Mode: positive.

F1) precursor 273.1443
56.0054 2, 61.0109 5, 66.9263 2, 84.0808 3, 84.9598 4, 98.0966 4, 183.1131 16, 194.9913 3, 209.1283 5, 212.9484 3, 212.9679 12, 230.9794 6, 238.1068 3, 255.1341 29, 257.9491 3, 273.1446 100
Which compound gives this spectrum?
Tentative composition C12H21N2O5+. Retention time: 0.5 min.
Annotated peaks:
- 84.0808: C5H10N+
- 98.0966: C6H12N+
- 183.1131: C9H15N2O2+ (loss of C3H6O3)
- 209.1283: C11H17N2O2+ (loss of CH2O2 + H2O)
- 238.1068: C12H16NO4+ (loss of H2O + NH3)
- 255.1341: C12H19N2O4+ (loss of H2O)
- 273.1446: precursor

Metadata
MS platform: Q Exactive
Preparation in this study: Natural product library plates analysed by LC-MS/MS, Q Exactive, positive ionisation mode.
Sample: material: natural product library plate; method: Q Exactive, positive mode
Dataset: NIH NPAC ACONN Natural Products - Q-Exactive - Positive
